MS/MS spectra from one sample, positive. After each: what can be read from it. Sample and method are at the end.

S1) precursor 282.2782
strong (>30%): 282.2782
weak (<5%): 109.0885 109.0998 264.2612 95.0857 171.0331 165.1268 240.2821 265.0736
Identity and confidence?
Ion C18H36NO+, likely [M+H]+ of C18H35NO; structure open. Retention 430 s.

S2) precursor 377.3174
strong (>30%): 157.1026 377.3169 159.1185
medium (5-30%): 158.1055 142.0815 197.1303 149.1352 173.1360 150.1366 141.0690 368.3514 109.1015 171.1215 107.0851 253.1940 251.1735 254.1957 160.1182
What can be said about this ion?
Small ions: 109.1015 C8H13+, 107.0851 C8H11+. Retention 431 s.

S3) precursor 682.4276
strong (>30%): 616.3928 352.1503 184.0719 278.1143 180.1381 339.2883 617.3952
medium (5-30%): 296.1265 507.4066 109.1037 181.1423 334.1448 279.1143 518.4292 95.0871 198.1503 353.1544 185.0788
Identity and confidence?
Formula candidates: C38H61NNaO8+ (82% of fragment height). Retention 406 s.

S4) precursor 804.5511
strong (>30%): 184.0736 [C5H15NO4P+]
medium (5-30%): 146.9817 185.0791 621.4863 745.4738 164.9917 599.5016 [C39H67O4+] 622.4872
weak (<5%): 623.4919 283.9953 [C10H7NO7P+] 123.1186 147.1222 186.0768 746.4902
Best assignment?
Probably PC 38:7, C46H78NO8P, as [M+H]+. This scan alone may not settle the call. Estimated probability 0.86. Retention 495 s.

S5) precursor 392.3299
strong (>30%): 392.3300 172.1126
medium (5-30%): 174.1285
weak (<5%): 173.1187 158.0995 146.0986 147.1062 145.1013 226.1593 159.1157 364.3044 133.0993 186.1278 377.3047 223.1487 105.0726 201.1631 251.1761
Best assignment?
Small ions: 174.1285 C12H16N+, 172.1126 C12H14N+, 145.1013 C11H13+. Formula candidates: C28H42N+ (50% of fragment height). Retention 422 s.

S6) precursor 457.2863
strong (>30%): 401.2253 [C24H34O3P+ (loss of C4H8)] 345.1623 [C20H26O3P+]
medium (5-30%): 289.1006 [C16H18O3P+] 402.2262 346.1656 290.0987 403.2331
weak (<5%): 213.0693
Annotation?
Tentative composition C28H42O3P+. This scan alone may not settle the call. Estimated probability 0.69. Retention 482 s.
Chance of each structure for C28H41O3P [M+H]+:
  CC(C)(C)c1cc(C(C)(C)C)c2op(O)oc3c(C(C)(C)C)cc(C(C)(C)C)cc3c2c1 17%
  other 83%

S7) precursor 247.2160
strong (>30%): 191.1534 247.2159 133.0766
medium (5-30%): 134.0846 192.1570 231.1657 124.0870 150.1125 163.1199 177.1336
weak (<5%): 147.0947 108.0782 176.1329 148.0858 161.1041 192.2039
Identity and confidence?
Ion C16H27N2+, likely [M+H]+ of C16H26N2; structure open. Retention 404 s.

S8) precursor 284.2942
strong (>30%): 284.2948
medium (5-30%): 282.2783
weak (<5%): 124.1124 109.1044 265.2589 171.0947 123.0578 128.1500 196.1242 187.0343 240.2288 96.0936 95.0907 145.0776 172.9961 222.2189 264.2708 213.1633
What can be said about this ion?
Ion C18H38NO+, likely [M+H]+ of C18H37NO; structure open. Retention 487 s.

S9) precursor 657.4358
strong (>30%): 267.1226 [C14H19O5+] 323.1869 [C18H27O5+]
medium (5-30%): 415.1780 [C23H27O7+] 268.1254 471.2382 [C27H35O7+] 259.1693 [C17H23O2+] 520.5128 527.3149 163.1131 219.1736 164.1123 502.5001 208.2087 205.1230 [C13H17O2+] 269.1323 [C21H17+] 473.2449 416.1657 416.1930
Best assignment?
Tentative composition C39H61O8+. Estimated probability 0.60. Retention 449 s.
Chance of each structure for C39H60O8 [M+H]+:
  CC(C)(C)c1cc(CCC(=O)OCC(CO)(CO)COC(=O)CCc2cc(C(C)(C)C)c(O)c(C(C)(C)C)c2)cc(C(C)(C)C)c1O 39%
  CC(C)(C)c1cc(CCC(=O)OCC(C)(COC(=O)CCc2cc(C(C)(C)C)c(O)c(C(C)(C)C)c2)C(O)O)cc(C(C)(C)C)c1O 8%
  other 53%

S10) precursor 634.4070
strong (>30%): 493.3896 [C30H53O5+] 494.3888 [C30H55O3P+•] 109.1027
medium (5-30%): 173.1183 [C9H17O3+] 265.2513 155.1097 229.1478 308.2906 180.1378 [C11H18NO+] 495.3863 284.3322 [C19H42N+] 135.1159
weak (<5%): 137.1358 198.1487 [C11H20NO2+] 121.1038 352.1469 111.1186 339.2886 [C21H39O3+]
Identity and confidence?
The ion is C32H61NO9P+. Class: Glycerophospholipids. This scan alone may not settle the call. Estimated probability 0.96. Retention 415 s.

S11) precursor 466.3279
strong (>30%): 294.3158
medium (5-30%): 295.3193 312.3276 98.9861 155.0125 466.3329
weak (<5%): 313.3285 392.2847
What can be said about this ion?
Formula candidates: C25H44N3O5+ (48% of fragment height). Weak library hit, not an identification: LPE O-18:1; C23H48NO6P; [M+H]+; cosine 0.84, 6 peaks. Retention 403 s.

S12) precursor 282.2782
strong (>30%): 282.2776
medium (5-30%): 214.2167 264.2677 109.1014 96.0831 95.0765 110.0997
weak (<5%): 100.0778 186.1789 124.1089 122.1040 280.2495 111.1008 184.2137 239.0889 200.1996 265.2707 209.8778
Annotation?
Neutral losses: H2O to 264.2677, C5H8 to 214.2167. Formula candidates: C18H36NO+ (30% of fragment height). If C18H36NO+: peaks explained: 264.2677 C18H34N+, 214.2167 C13H28NO+, 109.1014 C8H13+. Retention 485 s.

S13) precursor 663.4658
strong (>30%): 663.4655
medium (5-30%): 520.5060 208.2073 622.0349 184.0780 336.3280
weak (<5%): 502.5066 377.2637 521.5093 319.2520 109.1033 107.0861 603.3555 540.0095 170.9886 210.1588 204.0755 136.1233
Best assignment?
Small ions: 107.0861 C8H11+. Retention 418 s.

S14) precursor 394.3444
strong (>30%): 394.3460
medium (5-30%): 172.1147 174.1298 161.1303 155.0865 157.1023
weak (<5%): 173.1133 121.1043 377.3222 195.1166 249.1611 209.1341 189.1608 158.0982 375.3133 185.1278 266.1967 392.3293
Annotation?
Small ions: 157.1023 C12H13+, 155.0865 C12H11+. Retention 455 s.

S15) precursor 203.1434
strong (>30%): 107.0501 [C7H7O+ (loss of C7H12)]
medium (5-30%): 135.0821 133.0624 108.0549 120.0564 [C8H8O+•] 173.0958 [C12H13O+ (loss of C2H6)] 161.1055
weak (<5%): 201.1051 149.1024 175.1097 136.0663 147.0730 144.0888 163.0273
Best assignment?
Ion C14H19O+, likely [M+H]+ of C14H18O; structure open. Estimated probability 0.76. Retention 412 s.

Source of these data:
Sample origin: Trachymyrmex septentrionalis
Acquired on: maXis
Study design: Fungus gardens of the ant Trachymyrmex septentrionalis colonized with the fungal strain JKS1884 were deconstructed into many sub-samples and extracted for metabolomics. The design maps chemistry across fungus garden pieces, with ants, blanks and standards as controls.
Extract: dichloromethane-methanol 2:1
Material: ants
Method: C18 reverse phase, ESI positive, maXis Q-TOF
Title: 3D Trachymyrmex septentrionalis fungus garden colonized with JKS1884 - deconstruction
